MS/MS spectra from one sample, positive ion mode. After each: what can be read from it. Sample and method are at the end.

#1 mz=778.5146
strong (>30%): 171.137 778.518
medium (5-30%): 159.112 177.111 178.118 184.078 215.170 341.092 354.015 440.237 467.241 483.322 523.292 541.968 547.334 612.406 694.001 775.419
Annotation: Best ion formula, uncertain: C36H76NO16+. Another ion of the same compound would help confirm this. Confidence 0.85. Retention time: 305 s.
Peak formulas, by exact mass: 171.137: C10H19O2+; 177.111: C8H17O4+; 547.334: C24H51O13+; 778.518: C36H76NO16+ (precursor)

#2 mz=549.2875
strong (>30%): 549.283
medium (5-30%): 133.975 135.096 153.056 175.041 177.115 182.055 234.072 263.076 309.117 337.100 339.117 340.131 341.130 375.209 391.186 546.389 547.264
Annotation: No confident match or formula. Retention time: 215 s.

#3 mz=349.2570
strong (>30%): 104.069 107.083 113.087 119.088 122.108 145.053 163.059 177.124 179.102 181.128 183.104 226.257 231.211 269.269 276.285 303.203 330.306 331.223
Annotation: Best ion formula, uncertain: C18H37O6+. This scan alone may not settle the call. Retention time: 317 s.

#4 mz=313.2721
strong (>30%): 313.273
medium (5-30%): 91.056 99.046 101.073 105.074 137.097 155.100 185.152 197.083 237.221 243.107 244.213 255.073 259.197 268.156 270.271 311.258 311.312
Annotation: Best ion formula, uncertain: C19H37O3+. Retention time: 579 s.

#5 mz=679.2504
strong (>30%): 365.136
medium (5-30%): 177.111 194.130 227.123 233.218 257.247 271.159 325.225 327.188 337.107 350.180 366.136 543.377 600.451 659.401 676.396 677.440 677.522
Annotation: Best ion formula, uncertain: C36H35N6O8+. Retention time: 373 s.

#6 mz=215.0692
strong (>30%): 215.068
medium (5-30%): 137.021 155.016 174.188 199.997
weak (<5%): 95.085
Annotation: Best ion formula, uncertain: C13H11O3+. Retention time: 269 s.

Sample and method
Organism or sample type: Homo sapiens
MS platform: maXis
Preparation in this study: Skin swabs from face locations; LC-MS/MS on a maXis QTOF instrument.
Sample metadata: material: facial skin swab; treatment: Colgate facial cleanser; time: day 1, 8 hours after first use
Data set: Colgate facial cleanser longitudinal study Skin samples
